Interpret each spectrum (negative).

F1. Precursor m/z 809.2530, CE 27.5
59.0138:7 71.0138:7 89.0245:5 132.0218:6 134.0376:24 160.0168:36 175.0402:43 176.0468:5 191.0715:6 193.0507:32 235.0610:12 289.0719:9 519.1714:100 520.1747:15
Fragments with one fitting formula: 89.0245 C3H5O3-, 71.0138 C3H3O2-, 59.0138 C2H3O2-.

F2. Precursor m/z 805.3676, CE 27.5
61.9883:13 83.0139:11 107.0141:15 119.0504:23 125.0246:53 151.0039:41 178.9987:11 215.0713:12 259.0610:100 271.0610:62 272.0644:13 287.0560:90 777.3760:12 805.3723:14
Losses from the precursor: CO to 777.3760. Fragments with one fitting formula: 125.0246 C6H5O3-, 83.0139 C4H3O2-.

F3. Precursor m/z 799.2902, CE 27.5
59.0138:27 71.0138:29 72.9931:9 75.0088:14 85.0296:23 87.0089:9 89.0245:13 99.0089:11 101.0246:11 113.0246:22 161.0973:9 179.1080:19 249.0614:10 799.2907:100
Fragments with one fitting formula: 113.0246 C5H5O3-, 101.0246 C4H5O3-, 99.0089 C4H3O3-, 89.0245 C3H5O3-, 87.0089 C3H3O3-, 85.0296 C4H5O2-, 75.0088 C2H3O3-, 72.9931 C2HO3-, 71.0138 C3H3O2-, 59.0138 C2H3O2-.

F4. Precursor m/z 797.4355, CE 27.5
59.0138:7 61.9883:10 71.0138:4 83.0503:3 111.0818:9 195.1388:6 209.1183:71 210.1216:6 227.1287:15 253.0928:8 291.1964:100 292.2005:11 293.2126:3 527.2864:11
Fragments with one fitting formula: 111.0818 C7H11O-, 59.0138 C2H3O2-.

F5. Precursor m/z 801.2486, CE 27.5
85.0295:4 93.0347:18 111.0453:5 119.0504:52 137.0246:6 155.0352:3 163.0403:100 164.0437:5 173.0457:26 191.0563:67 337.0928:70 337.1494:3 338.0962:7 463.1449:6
Fragments with one fitting formula: 173.0457 C7H9O5-, 93.0347 C6H5O-.

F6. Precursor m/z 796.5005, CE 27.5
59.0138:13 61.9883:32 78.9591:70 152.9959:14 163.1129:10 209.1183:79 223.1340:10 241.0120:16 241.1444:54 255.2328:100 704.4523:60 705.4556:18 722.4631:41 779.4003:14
Fragments with one fitting formula: 163.1129 C11H15O-, 59.0138 C2H3O2-.

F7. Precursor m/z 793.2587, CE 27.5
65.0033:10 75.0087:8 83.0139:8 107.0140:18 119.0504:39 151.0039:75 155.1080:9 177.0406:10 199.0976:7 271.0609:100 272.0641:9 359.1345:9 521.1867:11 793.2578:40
Fragments with one fitting formula: 155.1080 C9H15O2-, 83.0139 C4H3O2-, 75.0087 C2H3O3-.

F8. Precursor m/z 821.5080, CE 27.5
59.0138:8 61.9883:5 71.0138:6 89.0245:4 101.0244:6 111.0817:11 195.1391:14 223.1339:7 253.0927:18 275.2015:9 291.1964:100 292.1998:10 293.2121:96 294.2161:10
Fragments with one fitting formula: 111.0817 C7H11O-, 101.0244 C4H5O3-, 71.0138 C3H3O2-, 59.0138 C2H3O2-.

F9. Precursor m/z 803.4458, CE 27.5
61.9883:34 71.0139:17[C3H3O2-] 163.1130:11[C11H15O-] 171.1029:28[C9H15O3-] 201.1127:11[C10H17O4-] 207.1025:14[C12H15O3-] 209.1183:100[C12H17O3-] 225.1131:23[C12H17O4-] 227.1289:11[C12H19O4-] 253.0929:17[C9H17O8-] 289.1806:16[C18H25O3-] 291.1962:17[C18H27O3-] 307.1915:14[C18H27O4-] 309.2072:30[C18H29O4-]
Best ion formula, uncertain: C40H67O16-.

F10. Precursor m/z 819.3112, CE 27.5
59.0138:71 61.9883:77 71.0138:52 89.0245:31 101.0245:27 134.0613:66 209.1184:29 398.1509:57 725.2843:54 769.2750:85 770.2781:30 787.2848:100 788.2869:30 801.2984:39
Losses from the precursor: CH4O to 787.2848. Fragments with one fitting formula: 101.0245 C4H5O3-, 89.0245 C3H5O3-, 71.0138 C3H3O2-, 59.0138 C2H3O2-.

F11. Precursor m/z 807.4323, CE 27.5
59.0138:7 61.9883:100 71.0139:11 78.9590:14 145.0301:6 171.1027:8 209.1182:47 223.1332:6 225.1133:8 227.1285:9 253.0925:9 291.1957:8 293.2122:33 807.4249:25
Fragments with one fitting formula: 171.1027 C9H15O3-, 71.0139 C3H3O2-, 59.0138 C2H3O2-.

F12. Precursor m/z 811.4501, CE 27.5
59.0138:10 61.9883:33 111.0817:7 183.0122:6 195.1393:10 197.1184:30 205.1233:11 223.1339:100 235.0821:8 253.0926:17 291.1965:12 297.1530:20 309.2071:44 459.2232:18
Fragments with one fitting formula: 111.0817 C7H11O-, 59.0138 C2H3O2-.

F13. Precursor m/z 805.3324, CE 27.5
59.0138:32[C2H3O2-] 71.0138:21[C3H3O2-] 89.0245:14[C3H5O3-] 101.0245:10[C4H5O3-] 120.0821:12[C8H10N-] 122.0614:18[C7H8NO-] 134.0614:31[C8H8NO-] 264.0903:9 271.0610:21[C15H11O5-] 279.1137:29[C17H15N2O2-] 682.2635:15[C34H40N3O12- (C7H9NO lost)] 773.3063:100[C40H45N4O12- (CH4O lost)] 774.3094:26 805.3326:65[precursor]
[M-H]- of C41H50N4O13; a weak lead is C=CC1=C(C)C(Cc2[nH]c(C3c4[nH]c(Cc5[nH]c(C=O)c(C)c5CCOC5OC(CO)C(O)C(O)C5O)c(C)c4C(=O)C3C(=O)OC)c(CCC(=O)O)c2C)NC1=O or something close to it. Class: Tetrapyrroles and derivatives.
Ranked candidates for C41H50N4O13 [M-H]-: C=CC1=C(C)C(Cc2[nH]c(C3c4[nH]c(Cc5[nH]c(C=O)c(C)c5CCOC5OC(CO)C(O)C(O)C5O)c(C)c4C(=O)C3C(=O)OC)c(CCC(=O)O)c2C)NC1=O 62% | not listed 38%

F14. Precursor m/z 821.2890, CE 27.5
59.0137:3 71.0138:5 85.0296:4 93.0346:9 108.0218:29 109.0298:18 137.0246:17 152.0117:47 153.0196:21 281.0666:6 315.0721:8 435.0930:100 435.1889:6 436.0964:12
Fragments with one fitting formula: 109.0298 C6H5O2-, 93.0346 C6H5O-.

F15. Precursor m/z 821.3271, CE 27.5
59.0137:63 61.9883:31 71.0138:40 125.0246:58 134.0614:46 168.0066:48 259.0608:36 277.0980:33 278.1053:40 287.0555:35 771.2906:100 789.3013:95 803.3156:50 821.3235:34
Losses from the precursor: CH4O to 789.3013. Fragments with one fitting formula: 125.0246 C6H5O3-, 71.0138 C3H3O2-, 59.0137 C2H3O2-.

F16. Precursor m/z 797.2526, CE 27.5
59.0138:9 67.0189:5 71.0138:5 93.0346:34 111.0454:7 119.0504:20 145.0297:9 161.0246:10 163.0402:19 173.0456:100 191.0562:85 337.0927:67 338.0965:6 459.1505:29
Fragments with one fitting formula: 111.0454 C6H7O2-, 93.0346 C6H5O-, 71.0138 C3H3O2-, 67.0189 C4H3O-, 59.0138 C2H3O2-.

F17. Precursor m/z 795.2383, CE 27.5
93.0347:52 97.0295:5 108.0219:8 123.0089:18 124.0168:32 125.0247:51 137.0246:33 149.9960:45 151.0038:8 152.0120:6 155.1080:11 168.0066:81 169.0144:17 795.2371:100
Fragments with one fitting formula: 155.1080 C9H15O2-, 125.0247 C6H5O3-, 97.0295 C5H5O2-, 93.0347 C6H5O-.

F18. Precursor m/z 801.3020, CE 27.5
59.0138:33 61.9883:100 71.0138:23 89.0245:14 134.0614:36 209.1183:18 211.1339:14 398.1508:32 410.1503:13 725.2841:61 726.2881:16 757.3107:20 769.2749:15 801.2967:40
Fragments with one fitting formula: 89.0245 C3H5O3-, 71.0138 C3H3O2-, 59.0138 C2H3O2-.

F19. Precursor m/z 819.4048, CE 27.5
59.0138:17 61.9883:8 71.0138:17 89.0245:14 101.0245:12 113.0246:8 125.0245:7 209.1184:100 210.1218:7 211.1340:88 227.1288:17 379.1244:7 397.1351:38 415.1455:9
Fragments with one fitting formula: 125.0245 C6H5O3-, 113.0246 C5H5O3-, 101.0245 C4H5O3-, 89.0245 C3H5O3-, 71.0138 C3H3O2-, 59.0138 C2H3O2-.

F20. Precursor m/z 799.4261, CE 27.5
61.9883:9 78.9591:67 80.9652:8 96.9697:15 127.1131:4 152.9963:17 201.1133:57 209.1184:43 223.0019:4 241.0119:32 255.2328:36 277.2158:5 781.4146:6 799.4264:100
Fragments with one fitting formula: 127.1131 C8H15O-.

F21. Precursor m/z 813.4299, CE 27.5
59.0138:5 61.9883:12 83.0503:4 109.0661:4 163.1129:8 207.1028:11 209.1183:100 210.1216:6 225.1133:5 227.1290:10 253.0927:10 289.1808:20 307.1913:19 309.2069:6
Fragments with one fitting formula: 163.1129 C11H15O-, 59.0138 C2H3O2-.

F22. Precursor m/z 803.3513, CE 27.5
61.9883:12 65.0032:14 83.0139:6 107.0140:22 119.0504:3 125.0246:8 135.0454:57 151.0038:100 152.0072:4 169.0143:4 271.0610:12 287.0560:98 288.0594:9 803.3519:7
Fragments with one fitting formula: 125.0246 C6H5O3-, 83.0139 C4H3O2-.

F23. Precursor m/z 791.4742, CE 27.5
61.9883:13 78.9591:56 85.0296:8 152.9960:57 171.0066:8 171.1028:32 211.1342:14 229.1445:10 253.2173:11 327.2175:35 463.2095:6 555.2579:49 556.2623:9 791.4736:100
Fragments with one fitting formula: 171.1028 C9H15O3-, 85.0296 C4H5O2-.

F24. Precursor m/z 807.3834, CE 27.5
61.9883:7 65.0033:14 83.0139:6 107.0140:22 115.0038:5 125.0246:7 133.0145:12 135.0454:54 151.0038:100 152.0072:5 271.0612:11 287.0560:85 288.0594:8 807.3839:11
Fragments with one fitting formula: 125.0246 C6H5O3-, 83.0139 C4H3O2-.

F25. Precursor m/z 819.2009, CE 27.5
67.0189:5[C4H3O-] 85.0295:7[C4H5O2-] 93.0346:24[C6H5O-] 111.0452:4[C6H7O2-] 135.0453:63[C8H7O2-] 137.0246:6[C7H5O3-] 155.0352:5[C7H7O4-] 161.0245:6[C9H5O3-] 173.0456:100[C7H9O5-] 179.0351:62[C9H7O4-] 191.0561:50[C7H11O6-] 303.0510:10[C15H11O7-] 353.0876:94[C16H17O9-] 354.0911:10
C37H39O21-; most likely C37H40O21 as [M-H]-. No structure assigned.

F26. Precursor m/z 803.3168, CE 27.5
59.0138:27[C2H3O2-] 71.0138:12[C3H3O2-] 89.0246:9[C3H5O3-] 122.0613:9[C7H8NO-] 134.0614:24[C8H8NO-] 151.0039:11 213.1033:17[C13H13N2O-] 241.1346:9[C15H17N2O-] 271.0611:23[C15H11O5-] 285.1245:22[C16H17N2O3-] 403.2488:10[C24H35O5-] 771.2909:100[C40H43N4O12- (CH4O lost)] 772.2938:28 803.3167:26[precursor]
[M-H]- of C41H48N4O13; a weak lead is Ep-PxB-5, C=CC1=C(C)C(=Cc2[nH]c(C3c4[nH]c(Cc5[nH]c(C=O)c(C)c5CCOC5OC(CO)C(O)C(O)C5O)c(C)c4C(=O)C3C(=O)OC)c(CCC(=O)O)c2C)NC1=O or something close to it. Class: Tetrapyrroles and derivatives.
Ranked candidates for C41H48N4O13 [M-H]-: Ep-PxB-5, C=CC1=C(C)C(=Cc2[nH]c(C3c4[nH]c(Cc5[nH]c(C=O)c(C)c5CCOC5OC(CO)C(O)C(O)C5O)c(C)c4C(=O)C3C(=O)OC)c(CCC(=O)O)c2C)NC1=O 51% | not listed 49%

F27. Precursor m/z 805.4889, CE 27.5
78.9591:53[O3P-] 152.9960:71[C3H6O5P-] 171.0065:7[C3H8O6P-] 171.1028:26[C9H15O3-] 193.1234:11[C12H17O2-] 225.1496:16[C13H21O3-] 227.0327:7[C6H12O7P-] 243.1600:7[C13H23O4-] 253.2171:23[C16H29O2-] 341.2333:38[C19H33O5-] 569.2737:76[C25H46O12P-] 570.2765:12 707.3804:8[C34H60O13P- (C7H14 lost)] 805.4894:100[precursor]
Likely the lipid PI 32:2 (C41H75O13P, [M-H]-).

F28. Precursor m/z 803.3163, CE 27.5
59.0138:25[C2H3O2-] 71.0139:13[C3H3O2-] 89.0245:9[C3H5O3-] 119.0504:10[C8H7O-] 134.0614:23[C8H8NO-] 151.0039:16 213.1034:18[C13H13N2O-] 271.0610:32[C15H11O5-] 285.1245:23[C16H17N2O3-] 400.1668:9[C24H22N3O3-] 403.2492:21 771.2910:100[C40H43N4O12- (CH4O lost)] 772.2938:28 803.3161:25[precursor]
[M-H]- of C41H48N4O13; a weak lead is Ep-PxB-5, C=CC1=C(C)C(=Cc2[nH]c(C3c4[nH]c(Cc5[nH]c(C=O)c(C)c5CCOC5OC(CO)C(O)C(O)C5O)c(C)c4C(=O)C3C(=O)OC)c(CCC(=O)O)c2C)NC1=O or something close to it. Class: Tetrapyrroles and derivatives.
Ranked candidates for C41H48N4O13 [M-H]-: Ep-PxB-5, C=CC1=C(C)C(=Cc2[nH]c(C3c4[nH]c(Cc5[nH]c(C=O)c(C)c5CCOC5OC(CO)C(O)C(O)C5O)c(C)c4C(=O)C3C(=O)OC)c(CCC(=O)O)c2C)NC1=O 50% | not listed 50%

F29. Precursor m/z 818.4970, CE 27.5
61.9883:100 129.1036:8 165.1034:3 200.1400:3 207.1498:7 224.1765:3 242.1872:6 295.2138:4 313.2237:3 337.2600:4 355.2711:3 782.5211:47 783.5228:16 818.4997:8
Losses from the precursor: HCl to 782.5211. Fragments with one fitting formula: 129.1036 C6H13N2O-.
